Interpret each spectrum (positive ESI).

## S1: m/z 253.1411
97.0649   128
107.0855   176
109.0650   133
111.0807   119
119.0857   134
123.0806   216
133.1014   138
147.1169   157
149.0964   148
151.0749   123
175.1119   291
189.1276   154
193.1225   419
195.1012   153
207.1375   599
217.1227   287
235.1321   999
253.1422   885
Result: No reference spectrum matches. Formula: undetermined. By mass alone: 111.0807 C7H11O+, 97.0649 C6H9O+. Observed at 6.0 min.

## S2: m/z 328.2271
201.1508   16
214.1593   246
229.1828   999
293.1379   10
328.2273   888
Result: Tentative composition C21H30NO2+. (p = 0.80). Observed at 6.0 min.
Annotated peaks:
- 214.1593 = C15H20N+
- 229.1828 = C16H23N+•
- 328.2273 = precursor

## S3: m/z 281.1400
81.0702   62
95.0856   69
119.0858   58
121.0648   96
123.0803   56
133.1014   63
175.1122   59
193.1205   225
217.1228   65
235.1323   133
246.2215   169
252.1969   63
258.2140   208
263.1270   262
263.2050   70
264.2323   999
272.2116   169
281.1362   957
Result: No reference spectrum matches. Formula: undetermined. By mass alone: 133.1014 C10H13+, 119.0858 C9H11+, 95.0856 C7H11+, 81.0702 C6H9+. Observed at 6.1 min.

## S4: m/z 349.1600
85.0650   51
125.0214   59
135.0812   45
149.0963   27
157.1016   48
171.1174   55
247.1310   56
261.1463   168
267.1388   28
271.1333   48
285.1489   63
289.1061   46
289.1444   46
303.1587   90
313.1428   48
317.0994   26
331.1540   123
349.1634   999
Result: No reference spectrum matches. Formula: undetermined. By mass alone: 171.1174 C13H15+, 157.1016 C12H13+, 149.0963 C10H13O+, 135.0812 C9H11O+, 85.0650 C5H9O+. Observed at 6.1 min.

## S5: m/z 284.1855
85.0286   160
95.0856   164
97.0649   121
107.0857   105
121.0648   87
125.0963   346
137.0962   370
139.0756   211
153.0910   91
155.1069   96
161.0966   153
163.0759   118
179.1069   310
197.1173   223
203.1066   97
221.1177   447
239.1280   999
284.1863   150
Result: Ion C15H26NO4+, likely [M+NH4]+ of C15H22O4; structure open. A better scan would help confirm this. (p = 0.78). Observed at 6.1 min.
Annotated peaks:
- 85.0286 = C4H5O2+
- 95.0856 = C7H11+
- 97.0649 = C6H9O+
- 107.0857 = C8H11+
- 121.0648 = C8H9O+
- 125.0963 = C8H13O+
- 137.0962 = C9H13O+
- 139.0756 = C8H11O2+
- 153.0910 = C9H13O2+
- 155.1069 = C9H15O2+
- 179.1069 = C11H15O2+
- 197.1173 = C11H17O3+ (C4H9NO lost)
- 203.1066 = C13H15O2+ (C2H11NO2 lost)
- 221.1177 = C13H17O3+ (C2H9NO lost)
- 239.1280 = C13H19O4+ (C2H7N lost)
- 284.1863 = precursor

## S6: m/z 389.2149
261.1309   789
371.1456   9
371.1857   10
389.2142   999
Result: Ion C17H34NaO8+, likely [M+Na]+ of C17H34O8; structure open. This ion alone may not settle the call. (p = 0.78). Observed at 6.1 min.
Annotated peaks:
- 261.1309 = C10H22NaO6+
- 389.2142 = precursor

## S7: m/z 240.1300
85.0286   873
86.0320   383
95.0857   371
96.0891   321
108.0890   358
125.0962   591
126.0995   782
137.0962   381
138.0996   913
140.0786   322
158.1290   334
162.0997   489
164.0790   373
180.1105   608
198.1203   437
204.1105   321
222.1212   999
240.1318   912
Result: Ion formula C13H19O4+; adduct and structure open. The selected precursor is its M+1 isotope peak. Observed at 6.2 min.

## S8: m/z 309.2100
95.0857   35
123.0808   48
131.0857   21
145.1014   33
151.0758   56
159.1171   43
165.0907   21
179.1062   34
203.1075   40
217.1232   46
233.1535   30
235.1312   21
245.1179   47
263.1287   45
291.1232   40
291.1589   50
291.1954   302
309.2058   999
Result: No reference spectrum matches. Formula: undetermined. By mass alone: 159.1171 C12H15+, 145.1014 C11H13+, 131.0857 C10H11+, 95.0857 C7H11+. Observed at 6.2 min.

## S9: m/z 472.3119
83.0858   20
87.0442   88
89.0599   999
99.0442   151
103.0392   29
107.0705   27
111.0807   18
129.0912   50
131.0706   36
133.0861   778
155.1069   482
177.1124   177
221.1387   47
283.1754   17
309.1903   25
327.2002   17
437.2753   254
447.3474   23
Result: Ion C21H46NO10+, likely [M+NH4]+ of C21H42O10; structure open. (p = 0.87). Observed at 6.2 min.
Annotated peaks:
- 87.0442 = C4H7O2+
- 89.0599 = C4H9O2+
- 99.0442 = C5H7O2+
- 129.0912 = C7H13O2+
- 133.0861 = C6H13O3+
- 155.1069 = C9H15O2+
- 177.1124 = C8H17O4+
- 221.1387 = C10H21O5+
- 437.2753 = C21H41O9+ (H2O + NH3 lost)

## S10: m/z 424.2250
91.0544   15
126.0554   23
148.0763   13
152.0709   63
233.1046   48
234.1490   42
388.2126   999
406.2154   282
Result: Tentative composition C23H35ClNO4+. A better scan would help confirm this. Much of the strong signal is not assigned to this ion. Observed at 6.2 min.

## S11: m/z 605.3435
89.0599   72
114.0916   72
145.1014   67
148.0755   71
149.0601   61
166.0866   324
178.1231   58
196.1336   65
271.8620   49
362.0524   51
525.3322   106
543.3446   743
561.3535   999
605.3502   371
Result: Tentative composition C32H49N2O9+. (p = 0.79). Observed at 6.2 min.
Annotated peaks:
- 114.0916 = C6H12NO+
- 145.1014 = C11H13+
- 148.0755 = C9H10NO+
- 149.0601 = C9H9O2+
- 166.0866 = C9H12NO2+
- 178.1231 = C11H16NO+
- 196.1336 = C11H18NO2+
- 525.3322 = C31H45N2O5+ (CH4O4 lost)
- 543.3446 = C31H47N2O6+ (CH2O3 lost)
- 561.3535 = C31H49N2O7+ (CO2 lost)
- 605.3502 = precursor

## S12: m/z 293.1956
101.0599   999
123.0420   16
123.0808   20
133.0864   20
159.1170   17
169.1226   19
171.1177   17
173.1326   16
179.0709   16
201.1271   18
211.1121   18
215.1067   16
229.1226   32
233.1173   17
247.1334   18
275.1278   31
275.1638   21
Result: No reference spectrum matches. Ranked ion formulas (unconfirmed): C14H29O6+, score 0.60. Top candidate: [M+H]+ of C14H28O6. By mass alone: 101.0599 C5H9O2+. Observed at 6.2 min.

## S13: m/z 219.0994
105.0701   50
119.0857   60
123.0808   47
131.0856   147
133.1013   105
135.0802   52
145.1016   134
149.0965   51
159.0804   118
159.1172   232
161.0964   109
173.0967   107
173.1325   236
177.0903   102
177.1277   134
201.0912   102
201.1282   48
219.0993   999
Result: Ion C11H16NaO3+, likely [M+Na]+ of C11H16O3; structure open. (p = 0.76). Observed at 6.2 min.
Annotated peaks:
- 105.0701 = C8H9+
- 119.0857 = C9H11+
- 123.0808 = C8H11O+ (C3H5NaO2 lost)
- 131.0856 = C10H11+ (CH5NaO3 lost)
- 133.1013 = C10H13+ (CH3NaO3 lost)
- 135.0802 = C9H11O+ (C2H5NaO2 lost)
- 145.1016 = C11H13+ (H3NaO3 lost)
- 149.0965 = C10H13O+ (CH3NaO2 lost)
- 159.0804 = C11H11O+ (H5NaO2 lost)
- 161.0964 = C11H13O+ (H3NaO2 lost)
- 177.0903 = C11H13O2+ (H3NaO lost)
- 219.0993 = precursor

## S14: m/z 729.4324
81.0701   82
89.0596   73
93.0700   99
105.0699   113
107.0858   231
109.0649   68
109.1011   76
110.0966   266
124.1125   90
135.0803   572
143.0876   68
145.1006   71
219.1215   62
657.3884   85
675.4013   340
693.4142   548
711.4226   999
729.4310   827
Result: Ion C40H61N2O10+, likely [M+H]+ of C40H60N2O10; structure open. (p = 0.74). Observed at 6.2 min.
Annotated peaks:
- 81.0701 = C6H9+
- 93.0700 = C7H9+
- 105.0699 = C8H9+
- 107.0858 = C8H11+
- 109.0649 = C7H9O+
- 109.1011 = C8H13+
- 110.0966 = C7H12N+
- 124.1125 = C8H14N+
- 135.0803 = C9H11O+
- 145.1006 = C11H13+
- 675.4013 = C40H55N2O7+ (3 H2O lost)
- 693.4142 = C40H57N2O8+ (2 H2O lost)
- 711.4226 = C40H59N2O9+ (H2O lost)
- 729.4310 = precursor

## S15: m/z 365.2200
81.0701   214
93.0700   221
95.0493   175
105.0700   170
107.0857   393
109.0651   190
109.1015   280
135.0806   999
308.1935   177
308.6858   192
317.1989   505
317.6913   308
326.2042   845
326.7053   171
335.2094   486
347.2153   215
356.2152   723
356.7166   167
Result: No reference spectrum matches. Formula: undetermined. Precursor loses CH2O to 335.2094. By mass alone: 135.0806 C9H11O+, 109.1015 C8H13+, 109.0651 C7H9O+, 107.0857 C8H11+, 105.0700 C8H9+, 95.0493 C6H7O+, 93.0700 C7H9+, 81.0701 C6H9+. Observed at 6.3 min.

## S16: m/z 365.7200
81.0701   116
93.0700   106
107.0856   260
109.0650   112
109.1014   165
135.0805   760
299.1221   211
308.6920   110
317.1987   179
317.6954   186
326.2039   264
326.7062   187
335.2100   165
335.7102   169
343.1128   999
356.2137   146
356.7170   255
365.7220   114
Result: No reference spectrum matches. Formula: undetermined. Precursor loses CH2O to 335.7102. By mass alone: 109.1014 C8H13+, 109.0650 C7H9O+, 107.0856 C8H11+, 93.0700 C7H9+, 81.0701 C6H9+. Observed at 6.3 min.

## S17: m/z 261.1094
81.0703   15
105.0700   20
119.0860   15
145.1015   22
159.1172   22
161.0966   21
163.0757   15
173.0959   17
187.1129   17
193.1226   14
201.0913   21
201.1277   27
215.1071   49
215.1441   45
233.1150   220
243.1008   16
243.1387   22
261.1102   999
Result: Ion formula C13H18NaO4+; adduct and structure open. A better scan would help confirm this. (p = 0.90). Observed at 6.3 min.
Annotated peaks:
- 81.0703 = C6H9+
- 105.0700 = C8H9+
- 119.0860 = C9H11+
- 145.1015 = C11H13+
- 159.1172 = C12H15+
- 161.0966 = C11H13O+
- 163.0757 = C10H11O2+ (C3H7NaO2 lost)
- 173.0959 = C12H13O+ (CH5NaO3 lost)
- 187.1129 = C13H15O+ (H3NaO3 lost)
- 193.1226 = C12H17O2+ (CHNaO2 lost)
- 201.0913 = C13H13O2+ (H5NaO2 lost)
- 233.1150 = C12H18NaO3+ (CO lost)
- 243.1008 = C13H16NaO3+ (H2O lost)
- 261.1102 = precursor

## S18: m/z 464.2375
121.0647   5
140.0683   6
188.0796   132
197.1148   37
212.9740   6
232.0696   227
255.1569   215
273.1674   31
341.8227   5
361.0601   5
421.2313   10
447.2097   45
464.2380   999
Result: Tentative composition C21H35N3NaO7+. Likely class: Benzene and substituted derivatives. (p = 0.85). Observed at 6.4 min.
Annotated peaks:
- 188.0796 = C8H11N3NaO+
- 197.1148 = C9H18NaO3+
- 232.0696 = C9H11N3NaO3+
- 255.1569 = C12H24NaO4+
- 273.1674 = C12H26NaO5+
- 421.2313 = C20H34N2NaO6+ (HNCO lost)
- 447.2097 = C21H32N2NaO7+ (NH3 lost)
- 464.2380 = precursor

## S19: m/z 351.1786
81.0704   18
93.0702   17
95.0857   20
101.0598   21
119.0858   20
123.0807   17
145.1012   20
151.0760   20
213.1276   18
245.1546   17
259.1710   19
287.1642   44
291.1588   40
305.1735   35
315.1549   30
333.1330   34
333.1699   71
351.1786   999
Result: Ion C19H27O6+, likely [M+H]+ of C19H26O6; structure open. A better scan would help confirm this. (p = 0.73). Observed at 6.4 min.
Annotated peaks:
- 81.0704 = C6H9+
- 93.0702 = C7H9+
- 95.0857 = C7H11+
- 101.0598 = C5H9O2+
- 119.0858 = C9H11+
- 123.0807 = C8H11O+
- 145.1012 = C11H13+
- 151.0760 = C9H11O2+
- 213.1276 = C15H17O+
- 245.1546 = C16H21O2+
- 287.1642 = C18H23O3+ (CH2O2 + H2O lost)
- 291.1588 = C17H23O4+ (C2H4O2 lost)
- 333.1699 = C19H25O5+ (H2O lost)
- 351.1786 = precursor

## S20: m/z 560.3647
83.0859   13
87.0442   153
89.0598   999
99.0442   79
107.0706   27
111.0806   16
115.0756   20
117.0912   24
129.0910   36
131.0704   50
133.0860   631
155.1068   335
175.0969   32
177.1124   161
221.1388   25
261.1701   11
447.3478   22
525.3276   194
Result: Ion C25H54NO12+, likely [M+NH4]+ of C25H50O12; structure open. (p = 0.87). Observed at 6.4 min.
Annotated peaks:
- 87.0442 = C4H7O2+
- 89.0598 = C4H9O2+
- 99.0442 = C5H7O2+
- 131.0704 = C6H11O3+
- 133.0860 = C6H13O3+
- 155.1068 = C9H15O2+
- 177.1124 = C8H17O4+
- 525.3276 = C25H49O11+ (H2O + NH3 lost)

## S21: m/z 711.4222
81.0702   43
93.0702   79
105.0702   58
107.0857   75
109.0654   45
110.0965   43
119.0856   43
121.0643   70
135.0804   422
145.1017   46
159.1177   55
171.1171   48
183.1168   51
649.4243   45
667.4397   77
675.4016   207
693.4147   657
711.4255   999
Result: Tentative composition C40H59N2O9+. This ion alone may not settle the call. (p = 0.58). Observed at 6.4 min.
Annotated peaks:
- 81.0702 = C6H9+
- 93.0702 = C7H9+
- 105.0702 = C8H9+
- 107.0857 = C8H11+
- 109.0654 = C7H9O+
- 110.0965 = C7H12N+
- 119.0856 = C9H11+
- 121.0643 = C8H9O+
- 135.0804 = C9H11O+
- 145.1017 = C11H13+
- 159.1177 = C12H15+
- 171.1171 = C13H15+
- 183.1168 = C14H15+
- 649.4243 = C39H57N2O6+ (CH2O3 lost)
- 675.4016 = C40H55N2O7+ (2 H2O lost)
- 693.4147 = C40H57N2O8+ (H2O lost)
- 711.4255 = precursor

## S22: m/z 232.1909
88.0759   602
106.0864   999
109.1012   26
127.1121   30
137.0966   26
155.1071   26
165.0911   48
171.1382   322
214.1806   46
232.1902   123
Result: Likely N,N-bis(2-hydroxyethyl)octanamide, CCCCCCCC(=O)N(CCO)CCO (C12H25NO3, [M+H]+). Likely class: Fatty Acyls. (p = 0.78). Observed at 6.5 min.
Possible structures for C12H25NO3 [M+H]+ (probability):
- N,N-bis(2-hydroxyethyl)octanamide, CCCCCCCC(=O)N(CCO)CCO: 0.78
- none of these: 0.22
Annotated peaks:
- 88.0759 = C4H10NO+
- 106.0864 = C4H12NO2+
- 171.1382 = C10H19O2+ (C2H7NO lost)
- 214.1806 = C12H24NO2+ (H2O lost)
- 232.1902 = precursor

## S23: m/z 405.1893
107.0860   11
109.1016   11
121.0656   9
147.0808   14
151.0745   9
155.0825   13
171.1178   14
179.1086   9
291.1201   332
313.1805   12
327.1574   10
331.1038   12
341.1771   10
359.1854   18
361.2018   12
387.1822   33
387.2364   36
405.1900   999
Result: Ion C20H30NaO7+, likely [M+Na]+ of C20H30O7; structure open. (p = 0.71). Observed at 6.5 min.
Annotated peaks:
- 147.0808 = C10H11O+
- 171.1178 = C13H15+
- 291.1201 = C14H20NaO5+
- 405.1900 = precursor

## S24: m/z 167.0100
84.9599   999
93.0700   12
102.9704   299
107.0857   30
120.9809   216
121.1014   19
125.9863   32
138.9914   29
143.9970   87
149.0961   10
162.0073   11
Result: Likely calcium adduct ion: CaC3H8N2O2Na+. (p = 0.86). Observed at 6.5 min.

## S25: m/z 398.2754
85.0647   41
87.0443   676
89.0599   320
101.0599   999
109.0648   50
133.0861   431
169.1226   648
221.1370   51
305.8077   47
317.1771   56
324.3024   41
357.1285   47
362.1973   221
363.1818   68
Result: Ion C18H40NO8+, likely [M+NH4]+ of C18H36O8; structure open. A better scan would help confirm this. (p = 0.90). Observed at 6.6 min.
Annotated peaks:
- 85.0647 = C5H9O+
- 87.0443 = C4H7O2+
- 89.0599 = C4H9O2+
- 101.0599 = C5H9O2+
- 109.0648 = C7H9O+
- 133.0861 = C6H13O3+
- 169.1226 = C10H17O2+

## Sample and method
Organism or sample type: Pseudo-nitzschia multiseries
Instrument: Q-Exactive
Study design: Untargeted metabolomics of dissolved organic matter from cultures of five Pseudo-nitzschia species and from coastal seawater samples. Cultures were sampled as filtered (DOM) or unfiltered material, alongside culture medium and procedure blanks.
This injection: extract: unfiltered; material: culture dissolved organic matter
Study: Pseudonitzschia Metabolomes
Keywords: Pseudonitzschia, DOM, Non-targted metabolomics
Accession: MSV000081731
